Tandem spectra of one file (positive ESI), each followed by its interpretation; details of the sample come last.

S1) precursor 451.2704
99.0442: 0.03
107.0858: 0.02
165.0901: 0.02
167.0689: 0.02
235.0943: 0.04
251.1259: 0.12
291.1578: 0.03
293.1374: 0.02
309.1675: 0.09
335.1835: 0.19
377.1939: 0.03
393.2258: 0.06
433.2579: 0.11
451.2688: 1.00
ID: By mass alone: 107.0858 C8H11+, 99.0442 C5H7O2+. Eluted at 4.1 min.

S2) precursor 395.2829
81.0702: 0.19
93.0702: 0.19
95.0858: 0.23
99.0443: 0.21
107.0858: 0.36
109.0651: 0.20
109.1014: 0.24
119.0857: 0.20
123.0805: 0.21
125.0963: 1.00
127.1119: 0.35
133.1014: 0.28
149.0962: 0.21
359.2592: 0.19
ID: By mass alone: 149.0962 C10H13O+, 133.1014 C10H13+, 127.1119 C8H15O+, 125.0963 C8H13O+, 123.0805 C8H11O+, 119.0857 C9H11+, 109.1014 C8H13+, 109.0651 C7H9O+, 107.0858 C8H11+, 99.0443 C5H7O2+, 95.0858 C7H11+, 93.0702 C7H9+, 81.0702 C6H9+. Tentative formulas, best first: C22H40N2O2P+ (score 0.12, explains 95%); C20H43O5S+ (score 0.12, explains 95%). Eluted at 4.7 min.

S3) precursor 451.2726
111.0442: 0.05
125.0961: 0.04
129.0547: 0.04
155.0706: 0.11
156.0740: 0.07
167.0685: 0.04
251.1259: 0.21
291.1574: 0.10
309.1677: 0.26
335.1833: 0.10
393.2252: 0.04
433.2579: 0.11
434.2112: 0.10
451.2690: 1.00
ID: By mass alone: 155.0706 C8H11O3+, 129.0547 C6H9O3+, 125.0961 C8H13O+, 111.0442 C6H7O2+. Eluted at 4.1 min.

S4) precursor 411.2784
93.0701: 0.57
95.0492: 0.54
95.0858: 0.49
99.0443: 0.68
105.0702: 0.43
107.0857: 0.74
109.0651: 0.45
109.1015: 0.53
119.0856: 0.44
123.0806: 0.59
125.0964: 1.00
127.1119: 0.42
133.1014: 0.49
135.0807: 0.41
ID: By mass alone: 135.0807 C9H11O+, 133.1014 C10H13+, 127.1119 C8H15O+, 125.0964 C8H13O+, 123.0806 C8H11O+, 119.0856 C9H11+, 109.1015 C8H13+, 109.0651 C7H9O+, 107.0857 C8H11+, 105.0702 C8H9+, 99.0443 C5H7O2+, 95.0858 C7H11+, 95.0492 C6H7O+, 93.0701 C7H9+. Tentative formulas, best first: C20H43O6S+ (score 0.11, explains 100%). Eluted at 4.1 min.

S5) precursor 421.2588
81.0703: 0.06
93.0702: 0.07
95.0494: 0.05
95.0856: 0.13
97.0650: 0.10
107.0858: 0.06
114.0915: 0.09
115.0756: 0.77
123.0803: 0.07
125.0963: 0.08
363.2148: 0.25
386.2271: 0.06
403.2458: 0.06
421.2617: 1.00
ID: Best ion formula, uncertain: C24H37O6+. Another ion of the same compound would help confirm this. Eluted at 4.3 min.
Fragment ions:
  421.2617: precursor
  125.0963: C8H13O+
  123.0803: C8H11O+
  115.0756: C6H11O2+
  107.0858: C8H11+
  97.0650: C6H9O+
  95.0856: C7H11+
  95.0494: C6H7O+
  93.0702: C7H9+
  81.0703: C6H9+

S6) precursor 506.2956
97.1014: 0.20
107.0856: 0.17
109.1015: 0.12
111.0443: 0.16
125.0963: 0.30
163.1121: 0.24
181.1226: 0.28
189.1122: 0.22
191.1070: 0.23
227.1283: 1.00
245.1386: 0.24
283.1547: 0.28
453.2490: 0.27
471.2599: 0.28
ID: Likely formula C24H40O10 ([M+NH4]+, ion C24H44NO10+). Eluted at 4.4 min.
Fragment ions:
  471.2599: C24H39O9+ loss of H2O + NH3
  453.2490: C24H37O8+ loss of 2 H2O + NH3
  283.1547: C15H23O5+
  245.1386: C12H21O5+
  227.1283: C12H19O4+
  191.1070: C12H15O2+
  189.1122: C9H17O4+
  181.1226: C11H17O2+
  163.1121: C11H15O+
  125.0963: C8H13O+
  111.0443: C6H7O2+
  109.1015: C8H13+
  107.0856: C8H11+
  97.1014: C7H13+

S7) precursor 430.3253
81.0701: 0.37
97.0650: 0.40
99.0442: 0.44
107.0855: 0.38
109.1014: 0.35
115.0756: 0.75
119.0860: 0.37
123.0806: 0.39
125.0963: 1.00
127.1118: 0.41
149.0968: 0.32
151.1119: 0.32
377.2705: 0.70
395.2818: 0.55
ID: By mass alone: 151.1119 C10H15O+, 149.0968 C10H13O+, 127.1118 C8H15O+, 125.0963 C8H13O+, 123.0806 C8H11O+, 119.0860 C9H11+, 115.0756 C6H11O2+, 109.1014 C8H13+, 107.0855 C8H11+, 99.0442 C5H7O2+, 97.0650 C6H9O+, 81.0701 C6H9+. Eluted at 4.4 min.

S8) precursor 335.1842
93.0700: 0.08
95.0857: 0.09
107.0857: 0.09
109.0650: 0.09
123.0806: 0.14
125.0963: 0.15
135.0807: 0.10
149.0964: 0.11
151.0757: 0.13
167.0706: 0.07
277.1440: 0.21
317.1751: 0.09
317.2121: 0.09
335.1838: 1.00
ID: Likely formula C17H28O5 ([M+Na]+, ion C17H28NaO5+). A better scan would help confirm this. Eluted at 3.8 min.
Fragment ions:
  335.1838: precursor
  167.0706: C9H11O3+
  151.0757: C9H11O2+
  149.0964: C10H13O+
  135.0807: C9H11O+
  125.0963: C8H13O+
  123.0806: C8H11O+
  109.0650: C7H9O+
  107.0857: C8H11+
  95.0857: C7H11+
  93.0700: C7H9+

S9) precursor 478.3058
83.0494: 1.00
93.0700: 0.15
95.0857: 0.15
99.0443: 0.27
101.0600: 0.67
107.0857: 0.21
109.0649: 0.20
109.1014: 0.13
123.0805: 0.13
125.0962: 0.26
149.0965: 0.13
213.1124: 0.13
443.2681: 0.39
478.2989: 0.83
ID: Neutral losses: H2O + NH3 to 443.2681. By mass alone: 149.0965 C10H13O+, 125.0962 C8H13O+, 123.0805 C8H11O+, 109.1014 C8H13+, 109.0649 C7H9O+, 107.0857 C8H11+, 101.0600 C5H9O2+, 99.0443 C5H7O2+, 95.0857 C7H11+, 93.0700 C7H9+, 83.0494 C5H7O+. Eluted at 4.3 min.

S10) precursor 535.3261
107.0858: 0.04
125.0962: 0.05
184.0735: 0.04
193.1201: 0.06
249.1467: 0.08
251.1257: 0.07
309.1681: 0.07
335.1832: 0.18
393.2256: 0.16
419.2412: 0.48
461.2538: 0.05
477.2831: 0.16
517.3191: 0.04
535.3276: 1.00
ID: Best ion formula, uncertain: C28H48NaO8+. A better scan would help confirm this. Eluted at 4.6 min.
Fragment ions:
  535.3276: precursor
  477.2831: C25H42NaO7+ loss of C3H6O
  419.2412: C22H36NaO6+
  393.2256: C20H34NaO6+
  335.1832: C17H28NaO5+
  309.1681: C15H26NaO5+
  251.1257: C12H20NaO4+
  249.1467: C13H22NaO3+
  193.1201: C10H18NaO2+
  125.0962: C8H13O+
  107.0858: C8H11+

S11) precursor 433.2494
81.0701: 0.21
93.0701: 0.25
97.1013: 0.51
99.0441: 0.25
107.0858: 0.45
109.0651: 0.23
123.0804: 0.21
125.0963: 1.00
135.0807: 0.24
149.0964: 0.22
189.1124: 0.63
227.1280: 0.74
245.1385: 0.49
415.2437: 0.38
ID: By mass alone: 149.0964 C10H13O+, 135.0807 C9H11O+, 125.0963 C8H13O+, 123.0804 C8H11O+, 109.0651 C7H9O+, 107.0858 C8H11+, 99.0441 C5H7O2+, 97.1013 C7H13+, 93.0701 C7H9+, 81.0701 C6H9+. Tentative formulas, best first: C19H37N4O5S+ (score 0.13, explains 91%). Eluted at 4.3 min.

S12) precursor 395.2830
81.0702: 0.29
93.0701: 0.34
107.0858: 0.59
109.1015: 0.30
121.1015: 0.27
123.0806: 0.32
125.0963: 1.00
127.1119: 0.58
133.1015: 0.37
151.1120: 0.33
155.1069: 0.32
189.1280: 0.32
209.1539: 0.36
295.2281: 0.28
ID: By mass alone: 155.1069 C9H15O2+, 151.1120 C10H15O+, 133.1015 C10H13+, 127.1119 C8H15O+, 125.0963 C8H13O+, 123.0806 C8H11O+, 121.1015 C9H13+, 109.1015 C8H13+, 107.0858 C8H11+, 93.0701 C7H9+, 81.0702 C6H9+. Tentative formulas, best first: C20H43O5S+ (score 0.50, explains 100%). Eluted at 4.6 min.

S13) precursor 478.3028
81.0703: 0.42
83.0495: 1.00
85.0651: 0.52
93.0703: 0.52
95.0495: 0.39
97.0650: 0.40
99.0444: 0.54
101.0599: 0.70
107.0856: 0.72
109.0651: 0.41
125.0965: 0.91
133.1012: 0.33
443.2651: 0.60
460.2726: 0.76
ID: Best ion formula, uncertain: C23H44NO9+. Eluted at 4.4 min.
Fragment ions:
  443.2651: C23H39O8+ loss of H2O + NH3
  133.1012: C10H13+
  125.0965: C8H13O+
  109.0651: C7H9O+
  107.0856: C8H11+
  101.0599: C5H9O2+
  99.0444: C5H7O2+
  97.0650: C6H9O+
  95.0495: C6H7O+
  93.0703: C7H9+
  85.0651: C5H9O+
  83.0495: C5H7O+
  81.0703: C6H9+

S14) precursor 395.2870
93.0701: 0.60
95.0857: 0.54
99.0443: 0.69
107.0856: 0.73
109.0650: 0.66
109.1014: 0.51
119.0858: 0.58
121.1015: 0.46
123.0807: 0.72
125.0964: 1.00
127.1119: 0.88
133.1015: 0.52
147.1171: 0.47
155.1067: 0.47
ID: By mass alone: 155.1067 C9H15O2+, 147.1171 C11H15+, 133.1015 C10H13+, 127.1119 C8H15O+, 125.0964 C8H13O+, 123.0807 C8H11O+, 121.1015 C9H13+, 119.0858 C9H11+, 109.1014 C8H13+, 109.0650 C7H9O+, 107.0856 C8H11+, 99.0443 C5H7O2+, 95.0857 C7H11+, 93.0701 C7H9+. Eluted at 4.2 min.

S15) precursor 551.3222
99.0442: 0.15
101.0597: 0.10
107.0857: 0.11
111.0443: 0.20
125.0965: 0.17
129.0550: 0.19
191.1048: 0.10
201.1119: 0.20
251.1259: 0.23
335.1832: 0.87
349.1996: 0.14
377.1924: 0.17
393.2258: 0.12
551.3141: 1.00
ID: By mass alone: 129.0550 C6H9O3+, 125.0965 C8H13O+, 111.0443 C6H7O2+, 107.0857 C8H11+, 101.0597 C5H9O2+, 99.0442 C5H7O2+. Eluted at 4.5 min.

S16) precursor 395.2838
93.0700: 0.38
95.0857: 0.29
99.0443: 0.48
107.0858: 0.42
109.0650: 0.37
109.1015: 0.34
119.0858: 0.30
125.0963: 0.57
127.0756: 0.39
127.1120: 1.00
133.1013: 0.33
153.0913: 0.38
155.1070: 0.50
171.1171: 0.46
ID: By mass alone: 171.1171 C13H15+, 155.1070 C9H15O2+, 153.0913 C9H13O2+, 133.1013 C10H13+, 127.1120 C8H15O+, 127.0756 C7H11O2+, 125.0963 C8H13O+, 119.0858 C9H11+, 109.1015 C8H13+, 109.0650 C7H9O+, 107.0858 C8H11+, 99.0443 C5H7O2+, 95.0857 C7H11+, 93.0700 C7H9+. Tentative formulas, best first: C20H43O5S+ (score 0.19, explains 100%). Eluted at 4.2 min.

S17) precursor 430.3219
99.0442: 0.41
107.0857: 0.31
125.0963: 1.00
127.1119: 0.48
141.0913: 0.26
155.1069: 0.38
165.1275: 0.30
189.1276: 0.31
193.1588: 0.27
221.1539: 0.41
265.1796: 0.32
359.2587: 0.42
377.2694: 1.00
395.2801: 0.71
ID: By mass alone: 165.1275 C11H17O+, 155.1069 C9H15O2+, 141.0913 C8H13O2+, 127.1119 C8H15O+, 125.0963 C8H13O+, 107.0857 C8H11+, 99.0442 C5H7O2+. Eluted at 4.5 min.

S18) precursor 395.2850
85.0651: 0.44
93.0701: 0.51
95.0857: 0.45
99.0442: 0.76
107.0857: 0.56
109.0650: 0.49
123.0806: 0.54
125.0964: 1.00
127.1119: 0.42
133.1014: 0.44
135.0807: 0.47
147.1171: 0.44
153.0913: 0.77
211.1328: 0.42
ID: By mass alone: 147.1171 C11H15+, 135.0807 C9H11O+, 133.1014 C10H13+, 127.1119 C8H15O+, 125.0964 C8H13O+, 123.0806 C8H11O+, 109.0650 C7H9O+, 107.0857 C8H11+, 99.0442 C5H7O2+, 95.0857 C7H11+, 93.0701 C7H9+, 85.0651 C5H9O+. Eluted at 4.1 min.

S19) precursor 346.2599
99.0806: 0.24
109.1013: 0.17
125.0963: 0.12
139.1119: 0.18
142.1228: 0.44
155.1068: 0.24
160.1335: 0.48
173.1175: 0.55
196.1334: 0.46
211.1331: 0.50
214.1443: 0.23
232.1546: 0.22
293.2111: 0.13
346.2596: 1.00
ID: Likely formula C18H35NO5 ([M+H]+, ion C18H36NO5+). Eluted at 3.6 min.
Fragment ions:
  346.2596: precursor
  293.2111: C18H29O3+ loss of 2 H2O + NH3
  232.1546: C11H22NO4+
  214.1443: C11H20NO3+
  173.1175: C9H17O3+
  160.1335: C8H18NO2+
  155.1068: C9H15O2+
  142.1228: C8H16NO+
  139.1119: C9H15O+
  125.0963: C8H13O+
  109.1013: C8H13+
  99.0806: C6H11O+

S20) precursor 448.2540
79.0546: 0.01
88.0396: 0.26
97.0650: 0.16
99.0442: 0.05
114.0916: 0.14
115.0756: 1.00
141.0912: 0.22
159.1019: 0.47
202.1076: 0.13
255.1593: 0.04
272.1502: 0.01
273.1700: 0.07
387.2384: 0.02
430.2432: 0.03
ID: Tentative formulas, best first: C21H38NO9+ (score 0.80, explains 100%). If C21H38NO9+: peaks explained: 273.1700 C14H25O5+, 202.1076 C9H16NO4+, 159.1019 C8H15O3+, 141.0912 C8H13O2+, 115.0756 C6H11O2+, 114.0916 C6H12NO+, 99.0442 C5H7O2+, 97.0650 C6H9O+, 88.0396 C3H6NO2+. Eluted at 4.4 min.

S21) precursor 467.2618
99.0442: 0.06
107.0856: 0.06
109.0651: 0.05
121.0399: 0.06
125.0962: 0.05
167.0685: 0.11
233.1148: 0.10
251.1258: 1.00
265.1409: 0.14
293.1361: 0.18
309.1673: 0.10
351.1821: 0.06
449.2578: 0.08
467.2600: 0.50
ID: Best ion formula, uncertain: C23H40NaO8+. A better scan would help confirm this. Eluted at 4.0 min.
Fragment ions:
  467.2600: precursor
  309.1673: C15H26NaO5+
  293.1361: C14H22NaO5+
  265.1409: C13H22NaO4+
  251.1258: C12H20NaO4+
  233.1148: C12H18NaO3+
  167.0685: C7H12NaO3+
  125.0962: C8H13O+
  109.0651: C7H9O+
  107.0856: C8H11+
  99.0442: C5H7O2+

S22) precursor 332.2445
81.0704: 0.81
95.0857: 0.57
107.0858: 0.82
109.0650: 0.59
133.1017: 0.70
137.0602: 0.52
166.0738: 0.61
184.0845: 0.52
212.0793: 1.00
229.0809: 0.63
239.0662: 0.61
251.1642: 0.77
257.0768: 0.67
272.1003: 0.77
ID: Best ion formula, uncertain: C17H34NO5+. A better scan would help confirm this. Eluted at 4.2 min.

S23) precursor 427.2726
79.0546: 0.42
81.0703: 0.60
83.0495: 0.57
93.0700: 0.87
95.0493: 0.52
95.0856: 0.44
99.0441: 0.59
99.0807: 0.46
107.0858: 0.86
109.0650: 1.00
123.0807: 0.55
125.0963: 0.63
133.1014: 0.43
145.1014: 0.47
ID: By mass alone: 145.1014 C11H13+, 133.1014 C10H13+, 125.0963 C8H13O+, 123.0807 C8H11O+, 109.0650 C7H9O+, 107.0858 C8H11+, 99.0807 C6H11O+, 99.0441 C5H7O2+, 95.0856 C7H11+, 95.0493 C6H7O+, 93.0700 C7H9+, 83.0495 C5H7O+, 81.0703 C6H9+, 79.0546 C6H7+. Eluted at 4.1 min.

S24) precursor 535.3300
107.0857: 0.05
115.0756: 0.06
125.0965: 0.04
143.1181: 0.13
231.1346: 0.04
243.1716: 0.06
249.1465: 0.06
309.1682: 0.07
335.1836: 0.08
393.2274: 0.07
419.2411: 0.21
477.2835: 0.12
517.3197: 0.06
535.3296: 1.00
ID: Neutral losses: H2O to 517.3197. By mass alone: 143.1181 C7H15N2O+, 125.0965 C8H13O+, 115.0756 C6H11O2+, 107.0857 C8H11+. Eluted at 4.6 min.

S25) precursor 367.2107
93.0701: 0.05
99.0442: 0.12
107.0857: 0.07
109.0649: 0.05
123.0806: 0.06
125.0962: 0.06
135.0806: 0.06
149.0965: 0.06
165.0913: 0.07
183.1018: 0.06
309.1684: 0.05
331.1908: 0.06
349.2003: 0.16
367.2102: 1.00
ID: Best ion formula, uncertain: C20H31O6+. A better scan would help confirm this. Eluted at 3.5 min.
Fragment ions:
  367.2102: precursor
  331.1908: C20H27O4+ loss of 2 H2O
  183.1018: C10H15O3+
  165.0913: C10H13O2+
  149.0965: C10H13O+
  135.0806: C9H11O+
  125.0962: C8H13O+
  123.0806: C8H11O+
  109.0649: C7H9O+
  107.0857: C8H11+
  99.0442: C5H7O2+
  93.0701: C7H9+

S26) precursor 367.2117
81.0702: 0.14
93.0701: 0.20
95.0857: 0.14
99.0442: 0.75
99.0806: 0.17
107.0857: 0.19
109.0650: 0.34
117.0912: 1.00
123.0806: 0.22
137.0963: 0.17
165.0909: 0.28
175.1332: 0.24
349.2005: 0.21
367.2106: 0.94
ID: Best ion formula, uncertain: C20H31O6+. A better scan would help confirm this. Eluted at 3.6 min.
Fragment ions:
  367.2106: precursor
  349.2005: C20H29O5+ loss of H2O
  175.1332: C9H19O3+
  165.0909: C10H13O2+
  137.0963: C9H13O+
  123.0806: C8H11O+
  117.0912: C6H13O2+
  109.0650: C7H9O+
  107.0857: C8H11+
  99.0806: C6H11O+
  99.0442: C5H7O2+
  95.0857: C7H11+
  93.0701: C7H9+
  81.0702: C6H9+

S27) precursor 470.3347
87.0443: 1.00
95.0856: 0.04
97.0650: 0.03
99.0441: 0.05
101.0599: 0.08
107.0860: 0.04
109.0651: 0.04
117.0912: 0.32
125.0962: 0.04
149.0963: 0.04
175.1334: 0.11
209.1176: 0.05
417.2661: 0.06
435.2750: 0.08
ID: Likely formula C22H44O9 ([M+NH4]+, ion C22H48NO9+). Eluted at 4.6 min.
Fragment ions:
  209.1176: C12H17O3+
  175.1334: C9H19O3+
  117.0912: C6H13O2+
  109.0651: C7H9O+
  101.0599: C5H9O2+
  99.0441: C5H7O2+
  95.0856: C7H11+
  87.0443: C4H7O2+

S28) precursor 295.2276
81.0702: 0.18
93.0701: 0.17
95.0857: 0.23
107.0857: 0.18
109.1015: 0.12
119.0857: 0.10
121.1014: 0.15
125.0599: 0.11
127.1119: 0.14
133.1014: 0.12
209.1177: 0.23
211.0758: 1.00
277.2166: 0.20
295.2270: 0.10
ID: Likely formula C18H30O3 ([M+H]+, ion C18H31O3+). Eluted at 4.6 min.
Fragment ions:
  295.2270: precursor
  277.2166: C18H29O2+ loss of H2O
  209.1177: C12H17O3+ loss of C6H14
  133.1014: C10H13+
  127.1119: C8H15O+
  125.0599: C7H9O2+
  121.1014: C9H13+
  119.0857: C9H11+
  109.1015: C8H13+
  107.0857: C8H11+
  95.0857: C7H11+
  93.0701: C7H9+
  81.0702: C6H9+

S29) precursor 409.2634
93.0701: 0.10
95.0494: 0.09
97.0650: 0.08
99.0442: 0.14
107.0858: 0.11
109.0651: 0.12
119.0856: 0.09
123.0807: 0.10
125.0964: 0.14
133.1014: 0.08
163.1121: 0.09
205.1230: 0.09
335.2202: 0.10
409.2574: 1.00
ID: Best ion formula, uncertain: C19H38NO8+. Eluted at 4.2 min.

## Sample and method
Study organism: Homo sapiens
Mass spectrometer: Q Exactive
Sample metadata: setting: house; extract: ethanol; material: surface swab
Study: Homechem LCMS data
Repository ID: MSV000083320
